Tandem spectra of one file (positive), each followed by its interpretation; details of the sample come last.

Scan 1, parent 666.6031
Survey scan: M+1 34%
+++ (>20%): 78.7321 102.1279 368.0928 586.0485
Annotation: Ion formula probably C41H80NO5+. This scan alone may not settle the call. Much of the strong signal is not assigned to this ion. Elutes at 17.1 min. CE 30.

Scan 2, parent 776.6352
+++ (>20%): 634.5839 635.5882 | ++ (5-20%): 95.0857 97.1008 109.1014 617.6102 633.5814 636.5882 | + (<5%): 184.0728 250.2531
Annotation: Lipid PE-Cer 41:1;O3 (C43H87N2O7P, [M+H]+); chains and positions are not fixed. What was isolated is the M+1 isotope of that ion. Estimated probability 0.91. The spectrum may be mixed. Elutes at 17.1 min. CE 30.

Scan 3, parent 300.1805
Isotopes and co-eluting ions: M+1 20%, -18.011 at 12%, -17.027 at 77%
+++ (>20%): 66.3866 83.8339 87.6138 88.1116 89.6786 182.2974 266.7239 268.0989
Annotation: Ion formula probably C15H26NO5+. This ion alone may not settle the call. Much of the strong signal is not assigned to this ion. Elutes at 17.1 min. CE 30.

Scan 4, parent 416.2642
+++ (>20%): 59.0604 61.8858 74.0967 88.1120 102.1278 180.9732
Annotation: Low-mass fragments fit 102.1278 C6H16N+, 88.1120 C5H14N+, 74.0967 C4H12N+, 59.0604 C2H7N2+. The spectrum may be mixed. Elutes at 17.1 min. CE 30.

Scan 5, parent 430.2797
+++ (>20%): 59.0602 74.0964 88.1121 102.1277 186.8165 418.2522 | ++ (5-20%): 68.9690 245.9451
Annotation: Low-mass fragments fit 102.1277 C6H16N+, 88.1121 C5H14N+, 74.0964 C4H12N+, 59.0602 C2H7N2+. The spectrum may be mixed. Elutes at 17.1 min. CE 30.

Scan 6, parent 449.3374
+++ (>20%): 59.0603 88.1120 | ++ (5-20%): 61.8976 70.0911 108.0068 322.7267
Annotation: Ranked ion formulas (unconfirmed): C26H45N2O4+ (52% of fragment height). Low-mass fragments fit 88.1120 C5H14N+, 59.0603 C2H7N2+. The spectrum may be mixed. Elutes at 17.1 min. CE 30.

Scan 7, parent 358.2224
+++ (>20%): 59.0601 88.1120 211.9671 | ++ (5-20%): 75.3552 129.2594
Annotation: Ion formula probably C18H32NO6+. This ion alone may not settle the call. Estimated probability 0.77. The spectrum may be mixed. Elutes at 17.1 min. CE 30.
Peak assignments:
m/z 88.1120 C5H14N+

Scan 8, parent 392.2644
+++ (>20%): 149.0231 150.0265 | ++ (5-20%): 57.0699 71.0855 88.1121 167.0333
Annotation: Ion formula probably C19H38NO7+. This ion alone may not settle the call. Estimated probability 0.71. The spectrum may be mixed. Elutes at 17.1 min. CE 30.
Peak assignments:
m/z 167.0333 C8H7O4+
m/z 149.0231 C8H5O3+
m/z 88.1121 C5H14N+
m/z 71.0855 C5H11+
m/z 57.0699 C4H9+

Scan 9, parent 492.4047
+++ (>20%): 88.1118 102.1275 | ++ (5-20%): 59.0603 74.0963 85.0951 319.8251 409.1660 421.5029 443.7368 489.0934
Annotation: Ion formula probably C30H54NO4+. This scan alone may not settle the call. Estimated probability 0.71. The spectrum may be mixed. Elutes at 17.1 min. CE 30.
Peak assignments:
m/z 102.1275 C6H16N+
m/z 88.1118 C5H14N+
m/z 74.0963 C4H12N+

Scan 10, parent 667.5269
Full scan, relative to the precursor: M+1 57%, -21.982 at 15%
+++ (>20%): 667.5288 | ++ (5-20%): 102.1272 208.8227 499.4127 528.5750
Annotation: The ion is C41H72NaO5+. This ion alone may not settle the call. Elutes at 17.1 min. CE 30.

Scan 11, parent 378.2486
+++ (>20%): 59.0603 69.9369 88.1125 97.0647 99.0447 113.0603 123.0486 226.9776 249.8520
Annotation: Ion formula probably C18H36NO7+. This scan alone may not settle the call. Much of the strong signal is not assigned to this ion. The spectrum may be mixed. Elutes at 17.1 min. CE 30.

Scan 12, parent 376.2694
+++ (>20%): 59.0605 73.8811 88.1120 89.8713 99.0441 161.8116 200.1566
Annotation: Low-mass fragments fit 99.0441 C5H7O2+, 88.1120 C5H14N+, 59.0605 C2H7N2+. The spectrum may be mixed. Elutes at 17.1 min. CE 30.

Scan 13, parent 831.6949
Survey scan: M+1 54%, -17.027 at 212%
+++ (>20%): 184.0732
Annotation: C47H96N2O7P+; most likely C47H95N2O7P as [M+H]+. No structure assigned. Estimated probability 0.83. Elutes at 17.2 min. CE 30.
Peak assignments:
m/z 184.0732 C5H15NO4P+

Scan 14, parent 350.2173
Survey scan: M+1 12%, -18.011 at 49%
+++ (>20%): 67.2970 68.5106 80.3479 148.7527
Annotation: Ion formula probably C16H32NO7+. This ion alone may not settle the call. Much of the strong signal is not assigned to this ion. Elutes at 17.2 min. CE 30.

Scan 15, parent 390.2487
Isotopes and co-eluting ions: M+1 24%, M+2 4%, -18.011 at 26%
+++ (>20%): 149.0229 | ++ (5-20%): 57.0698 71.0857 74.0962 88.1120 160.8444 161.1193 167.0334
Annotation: Low-mass fragments fit 88.1120 C5H14N+, 74.0962 C4H12N+, 71.0857 C5H11+, 57.0698 C4H9+. Elutes at 17.2 min. CE 30.

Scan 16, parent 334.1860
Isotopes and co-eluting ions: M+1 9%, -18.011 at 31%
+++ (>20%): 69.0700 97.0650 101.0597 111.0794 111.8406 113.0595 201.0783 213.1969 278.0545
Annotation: Ion formula probably C15H28NO7+. This scan alone may not settle the call. Estimated probability 0.88. Elutes at 17.2 min. CE 30.
Peak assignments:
m/z 201.0783 C12H11NO2+•
m/z 113.0595 C6H9O2+
m/z 111.0794 C7H11O+
m/z 101.0597 C5H9O2+
m/z 97.0650 C6H9O+
m/z 69.0700 C5H9+

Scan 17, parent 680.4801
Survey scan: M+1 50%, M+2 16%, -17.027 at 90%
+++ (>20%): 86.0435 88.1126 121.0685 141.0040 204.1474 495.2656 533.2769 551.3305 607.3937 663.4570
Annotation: Ion formula probably C42H67NO4P+. This scan alone may not settle the call. Elutes at 17.2 min. CE 30.

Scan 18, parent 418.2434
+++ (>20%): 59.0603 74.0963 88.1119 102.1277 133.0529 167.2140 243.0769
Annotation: Low-mass fragments fit 102.1277 C6H16N+, 88.1119 C5H14N+, 74.0963 C4H12N+, 59.0603 C2H7N2+. The spectrum may be mixed. Elutes at 17.2 min. CE 30.

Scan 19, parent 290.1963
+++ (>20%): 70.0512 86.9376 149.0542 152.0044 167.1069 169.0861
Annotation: Ion formula probably C14H28NO5+. This scan alone may not settle the call. Much of the strong signal is not assigned to this ion. The spectrum may be mixed. Elutes at 17.2 min. CE 30.

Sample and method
Sample origin: Caenorhabditis elegans
Acquired on: Thermo Orbitrap ID-X Tribrid
Genotype: osm-8(dr170) mutant
Time: day 1 adult
Method: positive mode lipidomics, C18
Material: whole worms (day 1 adults)
Medium: NGM plates with OP50, 51 mM NaCl
Sample: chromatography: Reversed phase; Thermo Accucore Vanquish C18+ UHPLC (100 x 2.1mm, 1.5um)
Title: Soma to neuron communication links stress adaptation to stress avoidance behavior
